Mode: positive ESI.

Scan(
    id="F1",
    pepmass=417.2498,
    ions=[(72.0808,0.16,"C4H10N+"),(86.0967,0.05,"C5H12N+"),(99.0922,0.13,"C5H11N2+"),(127.0866,0.61,"C6H11N2O+"),(130.0646,0.16,"C9H8N+"),(132.0807,0.27,"C9H10N+"),(144.0805,0.23,"C10H10N+"),(159.0917,1.00,"C10H11N2+"),(160.0949,0.06),(170.0600,0.07,"C11H8NO+"),(187.0864,0.16,"C11H11N2O+"),(213.1379,0.07,"C14H17N2+"),(258.1601,0.35,"C15H20N3O+ (loss of C7H13NO3)"),(286.1549,0.64,"C16H20N3O2+ (loss of C6H13NO2)"),(287.1586,0.13),(301.1550,0.13,"C17H21N2O3+ (loss of C5H12N2O)"),(318.1811,0.30,"C17H24N3O3+ (loss of C5H9NO)"),(359.2082,0.07,"C19H27N4O3+ (loss of C3H6O)"),(417.2491,0.14,"C22H33N4O4+ precursor")]
)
Ion C22H33N4O4+, likely [M+H]+ of C22H32N4O4; structure open. Eluted at 410 s.
Candidates for C22H32N4O4 [M+H]+, with the chance of each: CC(C)CC(NC(=O)C(Cc1c[nH]c2ccccc12)NC(=O)C(N)C(C)C)C(=O)O 8%; CCC(C)C(NC(=O)C(Cc1c[nH]c2ccccc12)NC(=O)C(N)C(C)C)C(=O)O 5%; none of these 87%

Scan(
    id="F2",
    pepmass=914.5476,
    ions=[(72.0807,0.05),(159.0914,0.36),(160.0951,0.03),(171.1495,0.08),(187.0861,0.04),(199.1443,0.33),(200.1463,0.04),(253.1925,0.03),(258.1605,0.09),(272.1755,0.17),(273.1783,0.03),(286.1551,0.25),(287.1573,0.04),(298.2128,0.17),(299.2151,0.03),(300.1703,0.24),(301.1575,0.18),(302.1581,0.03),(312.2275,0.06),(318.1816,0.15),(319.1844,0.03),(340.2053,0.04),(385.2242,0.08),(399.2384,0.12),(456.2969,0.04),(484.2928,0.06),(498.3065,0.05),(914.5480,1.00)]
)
Low-mass fragments fit 171.1495 C9H19N2O+, 159.0914 C10H11N2+, 72.0807 C4H10N+. Often a marker: 159.0914 (tryptophan immonium); isomers are possible. No formula scored well. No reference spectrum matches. Eluted at 592 s.

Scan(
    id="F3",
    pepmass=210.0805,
    ions=[(70.0647,0.05,"C4H8N+ (loss of C3H8O4S)"),(84.0807,0.04,"C5H10N+ (loss of C2H6O4S)"),(88.0754,0.04,"C4H10NO+ (loss of C3H6O3S)"),(100.0756,0.08,"C5H10NO+ (loss of C2H6O3S)"),(123.0116,0.09,"C3H7O3S+ (loss of C4H9NO)"),(148.1128,0.06),(149.1079,0.13),(164.0166,0.04),(165.0661,0.05),(210.0800,1.00,"C7H16NO4S+ precursor")]
)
Composition C7H16NO4S+; not identified further. Eluted at 62 s.

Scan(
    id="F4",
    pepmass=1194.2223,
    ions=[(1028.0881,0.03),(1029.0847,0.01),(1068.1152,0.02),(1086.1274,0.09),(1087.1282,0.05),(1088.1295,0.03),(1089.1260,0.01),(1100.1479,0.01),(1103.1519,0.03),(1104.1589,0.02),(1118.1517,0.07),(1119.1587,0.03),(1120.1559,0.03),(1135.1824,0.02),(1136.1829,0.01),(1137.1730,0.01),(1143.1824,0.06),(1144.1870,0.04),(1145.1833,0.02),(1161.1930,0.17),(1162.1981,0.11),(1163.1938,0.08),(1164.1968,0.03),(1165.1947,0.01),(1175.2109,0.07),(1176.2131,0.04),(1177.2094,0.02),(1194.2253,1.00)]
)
Precursor loses H2O to 1176.2131, CH4O to 1162.1981. No formula scored well. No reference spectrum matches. Eluted at 555 s.

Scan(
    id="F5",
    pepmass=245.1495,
    ions=[(70.0289,0.02),(72.0445,0.03),(84.0804,0.02),(86.0963,0.04,"C5H12N+ (loss of C6H9NO4)"),(99.0555,0.02),(103.0539,0.01),(115.0542,0.08,"C9H7+ (loss of C2H14N2O4)"),(117.0582,0.09),(118.0658,0.01),(120.0804,0.02),(127.0501,0.03),(128.1069,0.03),(130.0652,0.36,"C9H8N+ (loss of C2H13NO4)"),(132.0808,0.69,"C9H10N+ (loss of C2H11NO4)"),(142.0652,0.19,"C10H8N+ (loss of CH13NO4)"),(143.0739,0.03),(144.0810,0.42,"C10H10N+ (loss of CH11NO4)"),(145.1349,0.01),(159.0918,1.00,"C10H11N2+ (loss of CH10O4)"),(160.0750,0.03),(170.0601,0.30),(185.1288,0.02),(197.0932,0.02),(203.1173,0.05),(227.1392,0.07,"C11H19N2O3+ (loss of H2O)"),(230.1268,0.01),(231.1128,0.88),(245.1531,0.02)]
)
Best ion formula, uncertain: C11H21N2O4+. Another ion of the same compound would help confirm this. Eluted at 69 s.

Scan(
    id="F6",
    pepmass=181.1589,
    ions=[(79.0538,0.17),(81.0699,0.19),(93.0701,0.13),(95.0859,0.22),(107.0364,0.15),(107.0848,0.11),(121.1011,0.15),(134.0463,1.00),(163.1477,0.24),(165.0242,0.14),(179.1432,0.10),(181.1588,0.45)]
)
Composition C12H21O+; not identified further. Eluted at 435 s.

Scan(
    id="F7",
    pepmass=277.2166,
    ions=[(79.0545,0.22,"C6H7+ (loss of C12H22O2)"),(81.0697,0.40,"C6H9+ (loss of C12H20O2)"),(91.0541,0.25,"C7H7+ (loss of C11H22O2)"),(93.0694,0.25,"C7H9+ (loss of C11H20O2)"),(95.0854,0.61,"C7H11+ (loss of C11H18O2)"),(109.1002,0.26),(121.1009,0.15,"C9H13+ (loss of C9H16O2)"),(149.0234,0.16),(172.0768,0.19),(260.1076,1.00),(261.2222,0.24),(277.2166,0.42,"C18H29O2+ precursor")]
)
Composition C18H29O2+; not identified further. Eluted at 518 s.
Candidates for C18H28O2 [M+H]+, with the chance of each: Bolandiol, CC12CCC3C4CCC(O)C=C4CCC3C1CCC2O 11%; none of these 89%

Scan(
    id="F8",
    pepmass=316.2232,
    ions=[(72.0806,0.99,"C4H10N+"),(118.0857,0.05,"C5H12NO2+ (loss of C10H18N2O2)"),(124.9912,0.14),(143.0016,0.10),(159.0919,0.03),(171.1490,0.89,"C9H19N2O+ (loss of C6H11NO3)"),(172.1517,0.11),(199.1438,1.00,"C10H19N2O2+ (loss of C5H11NO2)"),(200.1465,0.15),(217.1546,0.35,"C10H21N2O3+ (loss of C5H9NO)"),(218.1572,0.04),(226.0901,0.06),(229.0387,0.14),(247.0495,0.04),(316.2232,0.13,"C15H30N3O4+ precursor")]
)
Tentatively CC(C)C(N)C(=O)NC(C(=O)NC(C(=O)O)C(C)C)C(C)C or a related isomer (C15H29N3O4, [M+H]+). Eluted at 308 s.
Candidates for C15H29N3O4 [M+H]+, with the chance of each: CC(C)C(N)C(=O)NC(C(=O)NC(C(=O)O)C(C)C)C(C)C 68%; none of these 32%

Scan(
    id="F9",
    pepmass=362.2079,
    ions=[(84.0811,0.09,"C5H10N+"),(86.0964,0.15,"C5H12N+"),(91.0548,0.05,"C7H7+"),(103.0542,0.06,"C8H7+"),(105.0697,0.12,"C8H9+"),(112.1122,0.23,"C7H14N+"),(120.0806,0.48,"C8H10N+"),(129.0702,0.17,"C10H9+"),(132.0810,0.23,"C9H10N+"),(133.0845,0.06),(146.0963,1.00,"C10H12N+"),(147.0990,0.10),(169.1339,0.48,"C9H17N2O+ (loss of C10H11NO3)"),(175.1206,0.07),(203.1180,0.26,"C12H15N2O+ (loss of C7H13NO3)"),(215.1387,0.74,"C10H19N2O3+ (loss of C9H9NO)"),(216.1414,0.09),(231.1134,0.45,"C13H15N2O2+ (loss of C6H13NO2)"),(362.2069,0.51,"C19H28N3O4+ precursor")]
)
Best ion formula, uncertain: C19H28N3O4+. Eluted at 330 s.

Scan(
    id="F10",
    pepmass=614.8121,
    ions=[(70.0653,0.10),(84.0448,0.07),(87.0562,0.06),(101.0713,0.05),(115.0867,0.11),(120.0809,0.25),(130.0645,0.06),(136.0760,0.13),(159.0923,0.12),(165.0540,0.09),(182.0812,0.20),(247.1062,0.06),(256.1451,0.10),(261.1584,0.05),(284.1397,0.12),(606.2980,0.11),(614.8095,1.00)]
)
Low-mass fragments fit 159.0923 C10H11N2+, 136.0760 C8H10NO+, 120.0809 C8H10N+, 115.0867 C5H11N2O+, 101.0713 C4H9N2O+, 84.0448 C4H6NO+, 70.0653 C4H8N+. Often a marker: 159.0923 (tryptophan immonium), 136.0760 (tyrosine immonium), 120.0809 (phenylalanine immonium); isomers are possible. No formula scored well. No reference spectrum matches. Eluted at 493 s.

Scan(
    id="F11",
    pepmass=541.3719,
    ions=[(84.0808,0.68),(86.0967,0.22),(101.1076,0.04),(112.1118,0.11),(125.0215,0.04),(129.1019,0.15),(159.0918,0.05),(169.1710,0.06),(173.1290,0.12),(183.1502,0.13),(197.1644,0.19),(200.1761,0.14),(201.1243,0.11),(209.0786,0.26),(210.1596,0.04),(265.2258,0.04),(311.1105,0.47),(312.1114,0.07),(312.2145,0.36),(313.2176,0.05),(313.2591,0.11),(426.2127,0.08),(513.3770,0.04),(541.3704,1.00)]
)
Low-mass fragments fit 173.1290 C8H17N2O2+, 159.0918 C10H11N2+, 129.1019 C6H13N2O+, 112.1118 C7H14N+, 101.1076 C5H13N2+, 86.0967 C5H12N+, 84.0808 C5H10N+. Often a marker: 86.0967 (leucine or isoleucine immonium), 84.0808 (lysine or pipecolate immonium); isomers are possible. No formula scored well. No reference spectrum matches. Eluted at 355 s.

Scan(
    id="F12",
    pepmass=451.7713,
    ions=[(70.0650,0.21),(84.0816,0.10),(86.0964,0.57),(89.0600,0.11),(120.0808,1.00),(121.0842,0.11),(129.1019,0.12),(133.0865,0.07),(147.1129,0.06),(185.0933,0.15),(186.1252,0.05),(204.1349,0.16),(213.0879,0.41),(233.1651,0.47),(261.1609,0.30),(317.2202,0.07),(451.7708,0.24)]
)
Low-mass fragments fit 147.1129 C6H15N2O2+, 133.0865 C6H13O3+, 129.1019 C6H13N2O+, 120.0808 C8H10N+, 89.0600 C4H9O2+, 86.0964 C5H12N+, 70.0650 C4H8N+. Often a marker: 120.0808 (phenylalanine immonium), 86.0964 (leucine or isoleucine immonium), 70.0650 (proline immonium); isomers are possible. No formula scored well. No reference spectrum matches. Eluted at 365 s.

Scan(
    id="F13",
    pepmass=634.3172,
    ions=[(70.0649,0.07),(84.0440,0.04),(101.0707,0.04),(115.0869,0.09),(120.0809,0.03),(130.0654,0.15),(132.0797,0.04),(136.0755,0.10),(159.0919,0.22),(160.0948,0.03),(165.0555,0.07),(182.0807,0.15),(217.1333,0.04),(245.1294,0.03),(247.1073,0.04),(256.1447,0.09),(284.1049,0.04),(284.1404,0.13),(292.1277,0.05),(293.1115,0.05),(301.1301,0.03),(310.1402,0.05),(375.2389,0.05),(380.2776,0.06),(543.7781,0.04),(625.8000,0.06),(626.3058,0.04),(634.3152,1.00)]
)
Low-mass fragments fit 159.0919 C10H11N2+, 136.0755 C8H10NO+, 130.0654 C9H8N+, 120.0809 C8H10N+, 115.0869 C5H11N2O+, 101.0707 C4H9N2O+, 84.0440 C4H6NO+, 70.0649 C4H8N+. Often a marker: 159.0919 (tryptophan immonium), 136.0755 (tyrosine immonium), 130.0654 (indole methylene); isomers are possible. No formula scored well. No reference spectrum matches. Eluted at 490 s.

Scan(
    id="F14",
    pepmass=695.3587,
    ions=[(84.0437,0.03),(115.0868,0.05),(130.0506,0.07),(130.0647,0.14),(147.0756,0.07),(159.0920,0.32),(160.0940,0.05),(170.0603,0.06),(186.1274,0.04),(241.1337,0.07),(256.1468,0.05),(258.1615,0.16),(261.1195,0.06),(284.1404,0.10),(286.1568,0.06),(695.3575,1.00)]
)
Low-mass fragments fit 159.0920 C10H11N2+, 130.0647 C9H8N+, 115.0868 C5H11N2O+. Often a marker: 159.0920 (tryptophan immonium), 130.0647 (indole methylene); isomers are possible. No formula scored well. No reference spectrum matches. Eluted at 537 s.

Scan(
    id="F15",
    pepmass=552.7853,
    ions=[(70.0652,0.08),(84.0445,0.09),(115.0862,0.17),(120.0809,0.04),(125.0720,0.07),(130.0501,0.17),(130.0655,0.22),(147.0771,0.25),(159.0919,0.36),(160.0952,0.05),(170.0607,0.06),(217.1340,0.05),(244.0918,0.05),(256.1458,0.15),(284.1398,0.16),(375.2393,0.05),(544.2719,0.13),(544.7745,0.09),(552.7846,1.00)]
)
Low-mass fragments fit 159.0919 C10H11N2+, 147.0771 C5H11N2O3+, 130.0655 C9H8N+, 130.0501 C5H8NO3+, 120.0809 C8H10N+, 115.0862 C5H11N2O+, 84.0445 C4H6NO+, 70.0652 C4H8N+. Often a marker: 159.0919 (tryptophan immonium), 130.0655 (indole methylene), 84.0445 (glutamate or glutamine fragment); isomers are possible. No formula scored well. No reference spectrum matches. Eluted at 479 s.

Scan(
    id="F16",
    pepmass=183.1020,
    ions=[(91.0555,0.07),(95.0867,0.05),(115.0539,0.04,"C9H7+ (loss of CH8O3)"),(126.0317,0.12,"C6H6O3+•"),(183.1016,1.00,"C10H15O3+ precursor")]
)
Ion C10H15O3+, likely [M+H]+ of C10H14O3; structure open. Eluted at 446 s.

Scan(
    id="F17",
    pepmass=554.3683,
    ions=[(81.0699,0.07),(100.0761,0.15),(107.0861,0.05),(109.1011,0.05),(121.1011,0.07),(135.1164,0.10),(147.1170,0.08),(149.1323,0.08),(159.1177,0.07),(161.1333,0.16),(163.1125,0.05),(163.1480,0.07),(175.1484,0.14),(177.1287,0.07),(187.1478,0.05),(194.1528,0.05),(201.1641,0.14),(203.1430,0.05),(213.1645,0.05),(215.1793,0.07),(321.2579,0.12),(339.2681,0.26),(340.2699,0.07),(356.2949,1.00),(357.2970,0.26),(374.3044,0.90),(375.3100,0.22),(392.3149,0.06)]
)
Ion C30H52NO8+, likely [M+H]+ of C30H51NO8; structure open. Eluted at 460 s.

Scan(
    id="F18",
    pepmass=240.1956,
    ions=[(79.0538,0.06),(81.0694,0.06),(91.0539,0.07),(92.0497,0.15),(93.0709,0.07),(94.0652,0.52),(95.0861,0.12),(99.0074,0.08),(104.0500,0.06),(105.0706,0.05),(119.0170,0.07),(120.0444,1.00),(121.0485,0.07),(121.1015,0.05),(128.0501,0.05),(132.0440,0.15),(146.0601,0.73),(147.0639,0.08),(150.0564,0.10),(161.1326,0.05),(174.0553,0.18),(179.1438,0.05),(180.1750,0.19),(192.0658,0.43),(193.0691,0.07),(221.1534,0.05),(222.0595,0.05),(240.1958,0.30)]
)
Best ion formula, uncertain: C14H26NO2+. Eluted at 406 s.

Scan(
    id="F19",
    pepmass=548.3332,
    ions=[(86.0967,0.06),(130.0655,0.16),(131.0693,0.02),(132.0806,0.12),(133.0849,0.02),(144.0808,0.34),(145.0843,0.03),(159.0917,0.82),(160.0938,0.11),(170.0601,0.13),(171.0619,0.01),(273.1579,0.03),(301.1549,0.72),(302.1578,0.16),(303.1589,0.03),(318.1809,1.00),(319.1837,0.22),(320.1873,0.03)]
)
Low-mass fragments fit 159.0917 C10H11N2+, 144.0808 C10H10N+, 132.0806 C9H10N+, 130.0655 C9H8N+, 86.0967 C5H12N+. Often a marker: 159.0917 (tryptophan immonium), 130.0655 (indole methylene); isomers are possible. No formula scored well. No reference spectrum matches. Eluted at 350 s.

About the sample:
Species: Burkholderia cenocepacia
Acquired on: impact II
Sample: genotype: wild type; strain: K56-2; method: positive mode, impact II; medium: synthetic CF sputum medium (SCFM2)
Title: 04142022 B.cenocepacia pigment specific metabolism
